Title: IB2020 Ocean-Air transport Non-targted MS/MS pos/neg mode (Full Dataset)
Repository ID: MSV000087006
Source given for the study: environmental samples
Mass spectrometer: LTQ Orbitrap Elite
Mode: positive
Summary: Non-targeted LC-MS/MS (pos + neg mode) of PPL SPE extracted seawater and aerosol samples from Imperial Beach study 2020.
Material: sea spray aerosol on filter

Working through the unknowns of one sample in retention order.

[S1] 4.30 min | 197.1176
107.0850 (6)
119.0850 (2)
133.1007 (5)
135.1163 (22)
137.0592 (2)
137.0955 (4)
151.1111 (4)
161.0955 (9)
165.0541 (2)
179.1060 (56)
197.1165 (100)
Losses from the precursor: H2O to 179.1060, 2 H2O to 161.0955. By mass alone: 151.1111 C10H15O+, 137.0955 C9H13O+, 135.1163 C10H15+, 133.1007 C10H13+, 107.0850 C8H11+.

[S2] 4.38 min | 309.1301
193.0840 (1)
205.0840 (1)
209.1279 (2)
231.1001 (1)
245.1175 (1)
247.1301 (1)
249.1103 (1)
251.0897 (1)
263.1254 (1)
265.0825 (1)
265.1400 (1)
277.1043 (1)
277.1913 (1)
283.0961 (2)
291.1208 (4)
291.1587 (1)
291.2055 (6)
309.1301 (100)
C14H22NaO6+; most likely C14H22O6 as [M+Na]+. No structure assigned.

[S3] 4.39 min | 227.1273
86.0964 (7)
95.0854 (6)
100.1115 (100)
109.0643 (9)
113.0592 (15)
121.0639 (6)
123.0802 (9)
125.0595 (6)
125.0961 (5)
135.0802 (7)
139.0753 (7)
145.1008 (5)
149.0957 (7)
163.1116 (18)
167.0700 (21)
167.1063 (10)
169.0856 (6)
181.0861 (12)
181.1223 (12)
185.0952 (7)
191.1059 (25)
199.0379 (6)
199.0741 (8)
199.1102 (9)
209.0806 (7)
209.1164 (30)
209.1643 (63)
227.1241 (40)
C12H19O4+; most likely C12H18O4 as [M+H]+. No structure assigned.

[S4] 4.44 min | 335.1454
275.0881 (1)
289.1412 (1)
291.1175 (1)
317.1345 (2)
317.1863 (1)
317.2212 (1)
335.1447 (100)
Composition C16H24NaO6+; not identified further. This scan alone may not settle the call.

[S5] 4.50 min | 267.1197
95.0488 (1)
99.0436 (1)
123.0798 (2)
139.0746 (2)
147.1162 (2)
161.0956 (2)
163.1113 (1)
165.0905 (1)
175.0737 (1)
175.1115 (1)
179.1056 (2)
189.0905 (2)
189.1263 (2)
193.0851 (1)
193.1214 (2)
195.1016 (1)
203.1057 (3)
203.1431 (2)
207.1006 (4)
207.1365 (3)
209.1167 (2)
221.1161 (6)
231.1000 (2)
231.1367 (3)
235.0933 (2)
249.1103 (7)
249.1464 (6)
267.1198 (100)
Tentative composition C12H20NaO5+. The call may need more than this one scan.

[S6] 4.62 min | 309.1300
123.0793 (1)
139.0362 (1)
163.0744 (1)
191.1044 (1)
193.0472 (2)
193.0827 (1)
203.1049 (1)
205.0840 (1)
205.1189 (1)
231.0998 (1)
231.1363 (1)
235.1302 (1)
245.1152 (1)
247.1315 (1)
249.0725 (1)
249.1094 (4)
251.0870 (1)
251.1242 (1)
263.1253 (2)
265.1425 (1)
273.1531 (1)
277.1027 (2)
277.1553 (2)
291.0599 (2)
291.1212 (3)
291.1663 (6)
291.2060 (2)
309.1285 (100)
Tentative composition C14H22NaO6+.

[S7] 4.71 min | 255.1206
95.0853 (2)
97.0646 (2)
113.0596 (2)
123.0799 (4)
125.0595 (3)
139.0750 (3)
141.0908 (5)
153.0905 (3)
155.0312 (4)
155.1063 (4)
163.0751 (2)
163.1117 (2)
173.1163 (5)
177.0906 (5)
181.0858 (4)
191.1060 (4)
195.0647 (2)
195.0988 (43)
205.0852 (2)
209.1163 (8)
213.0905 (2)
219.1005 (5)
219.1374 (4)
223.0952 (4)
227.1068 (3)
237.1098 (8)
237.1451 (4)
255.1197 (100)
Losses from the precursor: H2O to 237.1098, 2 H2O to 219.1005, CH2O2 to 209.1163, C2H4O2 to 195.0988. By mass alone: 173.1163 C9H17O3+, 155.1063 C9H15O2+, 153.0905 C9H13O2+, 141.0908 C8H13O2+, 139.0750 C8H11O2+, 125.0595 C7H9O2+, 123.0799 C8H11O+, 113.0596 C6H9O2+, 97.0646 C6H9O+.

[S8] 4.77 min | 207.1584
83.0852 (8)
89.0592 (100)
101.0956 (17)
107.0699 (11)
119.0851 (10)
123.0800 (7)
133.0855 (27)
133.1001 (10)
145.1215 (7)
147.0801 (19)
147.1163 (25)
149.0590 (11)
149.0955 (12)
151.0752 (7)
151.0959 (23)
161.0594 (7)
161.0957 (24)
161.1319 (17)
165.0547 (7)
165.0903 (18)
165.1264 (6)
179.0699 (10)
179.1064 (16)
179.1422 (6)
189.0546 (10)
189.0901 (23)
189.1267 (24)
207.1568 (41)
Tentatively Triethylene glycol monobutyl ether, CCCCOCCOCCOCCO or a related isomer (C10H22O4, [M+H]+). Likely class: Organooxygen compounds.
Peak assignments: 83.0852: C6H11+ loss of C4H12O4 | 89.0592: C4H9O2+ loss of C6H14O2 | 101.0956: C6H13O+ loss of C4H10O3 | 107.0699: C4H11O3+ loss of C6H12O | 119.0851: C9H11+ loss of CH12O4 | 123.0800: C8H11O+ loss of C2H12O3 | 133.0855: C6H13O3+ loss of C4H10O | 145.1215: C8H17O2+ loss of C2H6O2 | 151.0959: C6H15O4+ loss of C4H8 | 207.1568: C10H23O4+ precursor

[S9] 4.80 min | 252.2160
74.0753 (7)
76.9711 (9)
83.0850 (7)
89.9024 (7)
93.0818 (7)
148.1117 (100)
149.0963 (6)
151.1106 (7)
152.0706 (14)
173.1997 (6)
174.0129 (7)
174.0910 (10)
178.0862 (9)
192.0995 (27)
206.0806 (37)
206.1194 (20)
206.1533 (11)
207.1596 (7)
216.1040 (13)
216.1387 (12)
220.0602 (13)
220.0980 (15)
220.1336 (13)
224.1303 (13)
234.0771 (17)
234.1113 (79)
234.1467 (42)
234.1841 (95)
Composition C12H30NO4+; not identified further. This scan alone may not settle the call.

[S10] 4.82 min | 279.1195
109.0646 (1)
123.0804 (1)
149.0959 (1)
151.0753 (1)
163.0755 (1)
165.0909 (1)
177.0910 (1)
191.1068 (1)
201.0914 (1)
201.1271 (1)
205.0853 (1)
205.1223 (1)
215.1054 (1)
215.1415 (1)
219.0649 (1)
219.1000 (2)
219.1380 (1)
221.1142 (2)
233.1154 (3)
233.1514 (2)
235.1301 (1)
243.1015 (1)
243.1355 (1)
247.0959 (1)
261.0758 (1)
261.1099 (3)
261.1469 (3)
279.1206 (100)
Composition C13H20NaO5+; not identified further. Another ion of the same compound would help confirm this.

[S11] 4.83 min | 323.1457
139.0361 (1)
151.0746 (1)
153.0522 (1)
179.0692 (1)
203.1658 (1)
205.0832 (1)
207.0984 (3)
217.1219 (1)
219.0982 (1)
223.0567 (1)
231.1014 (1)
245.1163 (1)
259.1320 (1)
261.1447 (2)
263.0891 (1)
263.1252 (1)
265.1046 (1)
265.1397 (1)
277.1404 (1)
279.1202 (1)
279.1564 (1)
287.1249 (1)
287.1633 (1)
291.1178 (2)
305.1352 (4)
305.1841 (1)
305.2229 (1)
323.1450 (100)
C15H24NaO6+; most likely C15H24O6 as [M+Na]+. No structure assigned. This scan alone may not settle the call.
Peak assignments: 139.0361: C5H8NaO3+ loss of C10H16O3 | 151.0746: C9H11O2+ loss of C6H13NaO4 | 153.0522: C6H10NaO3+ loss of C9H14O3 | 179.0692: C10H11O3+ loss of C5H13NaO3 | 205.0832: C10H14NaO3+ loss of C5H10O3 | 207.0984: C10H16NaO3+ loss of C5H8O3 | 217.1219: C14H17O2+ loss of CH7NaO4 | 219.0982: C11H16NaO3+ loss of C4H8O3 | 223.0567: C9H12NaO5+ loss of C6H12O | 231.1014: C14H15O3+ loss of CH9NaO3 | 245.1163: C15H17O3+ loss of H7NaO3 | 261.1447: C14H22NaO3+ loss of CH2O3 | 263.1252: C13H20NaO4+ loss of C2H4O2 | 265.1046: C12H18NaO5+ loss of C3H6O | 265.1397: C13H22NaO4+ loss of C2H2O2 | 277.1404: C14H22NaO4+ loss of CH2O2 | 279.1564: C14H24NaO4+ loss of CO2 | 305.1352: C15H22NaO5+ loss of H2O | 323.1450: C15H24NaO6+ precursor

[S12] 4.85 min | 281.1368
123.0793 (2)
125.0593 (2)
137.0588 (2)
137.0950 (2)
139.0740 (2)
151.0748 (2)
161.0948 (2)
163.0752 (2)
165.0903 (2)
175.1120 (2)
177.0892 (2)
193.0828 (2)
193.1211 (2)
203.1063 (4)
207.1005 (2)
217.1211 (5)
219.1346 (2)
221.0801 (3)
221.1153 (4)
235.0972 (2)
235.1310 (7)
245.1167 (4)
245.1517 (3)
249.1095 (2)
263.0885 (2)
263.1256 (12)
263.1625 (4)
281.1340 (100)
Losses from the precursor: H2O to 263.1256, CH2O2 to 235.1310, C2H4O2 to 221.1153, CH2O2 + H2O to 217.1211. By mass alone: 165.0903 C10H13O2+, 151.0748 C9H11O2+, 125.0593 C7H9O2+.

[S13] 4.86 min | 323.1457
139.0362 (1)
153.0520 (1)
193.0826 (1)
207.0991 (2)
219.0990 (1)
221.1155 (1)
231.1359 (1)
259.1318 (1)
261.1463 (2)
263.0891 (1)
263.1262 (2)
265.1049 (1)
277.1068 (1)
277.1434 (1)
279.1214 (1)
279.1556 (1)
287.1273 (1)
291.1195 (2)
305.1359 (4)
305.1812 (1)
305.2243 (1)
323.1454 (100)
Composition C15H24NaO6+; not identified further. This scan alone may not settle the call.

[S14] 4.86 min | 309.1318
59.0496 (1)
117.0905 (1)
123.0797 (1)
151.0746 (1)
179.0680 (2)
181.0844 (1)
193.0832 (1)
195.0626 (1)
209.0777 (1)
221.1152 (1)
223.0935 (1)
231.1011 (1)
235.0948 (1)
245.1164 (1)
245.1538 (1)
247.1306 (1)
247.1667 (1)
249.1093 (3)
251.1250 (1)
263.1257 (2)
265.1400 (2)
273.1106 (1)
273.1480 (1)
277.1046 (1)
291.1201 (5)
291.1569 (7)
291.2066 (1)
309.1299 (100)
Losses from the precursor: H2O to 291.1201, CH4O to 277.1046, CH2O2 to 263.1257, CH2O2 + H2O to 245.1164. By mass alone: 123.0797 C8H11O+, 117.0905 C6H13O2+.

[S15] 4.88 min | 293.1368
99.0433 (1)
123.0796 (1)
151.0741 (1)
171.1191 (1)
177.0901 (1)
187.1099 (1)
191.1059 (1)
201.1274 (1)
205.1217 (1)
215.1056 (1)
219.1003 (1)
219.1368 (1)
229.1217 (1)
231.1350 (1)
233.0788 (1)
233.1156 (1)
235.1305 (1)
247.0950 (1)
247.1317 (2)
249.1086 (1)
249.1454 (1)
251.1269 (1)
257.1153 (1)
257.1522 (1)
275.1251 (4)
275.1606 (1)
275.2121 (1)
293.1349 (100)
Losses from the precursor: H2O to 275.1251, CH2O2 to 247.1317, C2H4O2 to 233.1156, CH2O2 + H2O to 229.1217. By mass alone: 123.0796 C8H11O+, 99.0433 C5H7O2+.

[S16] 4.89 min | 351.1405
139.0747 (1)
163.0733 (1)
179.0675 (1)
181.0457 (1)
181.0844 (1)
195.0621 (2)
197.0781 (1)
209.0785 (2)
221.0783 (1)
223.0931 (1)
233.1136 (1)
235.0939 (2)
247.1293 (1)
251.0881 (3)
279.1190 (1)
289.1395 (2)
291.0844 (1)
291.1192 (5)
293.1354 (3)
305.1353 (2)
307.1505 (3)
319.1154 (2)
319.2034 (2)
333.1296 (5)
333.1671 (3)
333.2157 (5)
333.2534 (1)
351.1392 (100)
C16H24NaO7+; most likely C16H24O7 as [M+Na]+. No structure assigned.
Peak assignments: 139.0747: C8H11O2+ | 179.0675: C8H12NaO3+ loss of C8H12O4 | 181.0457: C7H10NaO4+ loss of C9H14O3 | 181.0844: C10H13O3+ loss of C6H11NaO4 | 195.0621: C8H12NaO4+ loss of C8H12O3 | 197.0781: C8H14NaO4+ loss of C8H10O3 | 209.0785: C9H14NaO4+ loss of C7H10O3 | 221.0783: C10H14NaO4+ loss of C6H10O3 | 223.0931: C10H16NaO4+ loss of C6H8O3 | 233.1136: C12H18NaO3+ loss of C4H6O4 | 235.0939: C11H16NaO4+ loss of C5H8O3 | 247.1293: C13H20NaO3+ loss of C3H4O4 | 251.0881: C11H16NaO5+ loss of C5H8O2 | 279.1190: C13H20NaO5+ loss of C3H4O2 | 289.1395: C15H22NaO4+ loss of CH2O3 | 291.1192: C14H20NaO5+ loss of C2H4O2 | 293.1354: C14H22NaO5+ loss of C2H2O2 | 305.1353: C15H22NaO5+ loss of CH2O2 | 307.1505: C15H24NaO5+ loss of CO2 | 333.1296: C16H22NaO6+ loss of H2O | 351.1392: C16H24NaO7+ precursor

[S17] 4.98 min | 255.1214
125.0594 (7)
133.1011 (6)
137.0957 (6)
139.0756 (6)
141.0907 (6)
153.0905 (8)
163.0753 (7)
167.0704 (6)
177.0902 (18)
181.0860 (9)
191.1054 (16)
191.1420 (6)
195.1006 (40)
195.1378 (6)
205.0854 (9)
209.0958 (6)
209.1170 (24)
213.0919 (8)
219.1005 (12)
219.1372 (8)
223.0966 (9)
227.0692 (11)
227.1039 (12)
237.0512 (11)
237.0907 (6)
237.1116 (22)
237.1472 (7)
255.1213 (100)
Ranked ion formulas (unconfirmed): C13H19O5+ (score 0.93, explains 57%). Top candidate: [M+H]+ of C13H18O5. If C13H19O5+: assigned ions: 237.1116 C13H17O4+, 223.0966 C12H15O4+, 219.1005 C13H15O3+, 209.1170 C12H17O3+, 205.0854 C12H13O3+, 195.1006 C11H15O3+, 191.1054 C12H15O2+, 181.0860 C10H13O3+, 177.0902 C11H13O2+, 167.0704 C9H11O3+, 163.0753 C10H11O2+, 153.0905 C9H13O2+, 141.0907 C8H13O2+, 139.0756 C8H11O2+, 137.0957 C9H13O+, 133.1011 C10H13+, 125.0594 C7H9O2+. Losses from the precursor: H2O to 237.1116, CH2O2 to 209.1170, C2H4O2 to 195.1006, CH2O2 + H2O to 191.1054.

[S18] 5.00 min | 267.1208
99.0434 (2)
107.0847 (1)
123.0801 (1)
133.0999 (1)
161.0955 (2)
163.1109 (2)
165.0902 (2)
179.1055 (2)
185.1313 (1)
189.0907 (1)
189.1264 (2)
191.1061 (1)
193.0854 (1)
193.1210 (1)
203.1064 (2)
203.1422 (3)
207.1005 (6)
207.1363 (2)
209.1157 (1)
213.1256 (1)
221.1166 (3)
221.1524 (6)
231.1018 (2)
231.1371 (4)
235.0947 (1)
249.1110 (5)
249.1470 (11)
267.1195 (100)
Losses from the precursor: H2O to 249.1110, CH4O to 235.0947, C2H4O2 to 207.1005. By mass alone: 163.1109 C11H15O+, 123.0801 C8H11O+, 107.0847 C8H11+, 99.0434 C5H7O2+.

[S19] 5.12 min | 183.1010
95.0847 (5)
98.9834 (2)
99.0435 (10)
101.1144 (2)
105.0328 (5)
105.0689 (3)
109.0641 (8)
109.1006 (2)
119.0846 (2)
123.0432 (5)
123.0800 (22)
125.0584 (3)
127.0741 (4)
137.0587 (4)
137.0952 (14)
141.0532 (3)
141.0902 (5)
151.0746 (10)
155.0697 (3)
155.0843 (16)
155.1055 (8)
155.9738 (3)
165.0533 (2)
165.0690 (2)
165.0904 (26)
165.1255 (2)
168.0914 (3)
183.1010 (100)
C10H15O3+; most likely C10H14O3 as [M+H]+. No structure assigned.
Peak assignments: 95.0847: C7H11+ loss of C3H4O3 | 99.0435: C5H7O2+ loss of C5H8O | 105.0328: C7H5O+ loss of C3H10O2 | 105.0689: C8H9+ loss of C2H6O3 | 109.0641: C7H9O+ loss of C3H6O2 | 109.1006: C8H13+ loss of C2H2O3 | 119.0846: C9H11+ loss of CH2O2 + H2O | 123.0432: C7H7O2+ loss of C3H8O | 123.0800: C8H11O+ loss of C2H4O2 | 125.0584: C7H9O2+ loss of C3H6O | 127.0741: C7H11O2+ loss of C3H4O | 137.0587: C8H9O2+ loss of C2H6O | 137.0952: C9H13O+ loss of CH2O2 | 141.0532: C7H9O3+ loss of C3H6 | 141.0902: C8H13O2+ loss of C2H2O | 151.0746: C9H11O2+ loss of CH4O | 155.0697: C8H11O3+ loss of C2H4 | 155.1055: C9H15O2+ loss of CO | 165.0904: C10H13O2+ loss of H2O | 183.1010: C10H15O3+ precursor
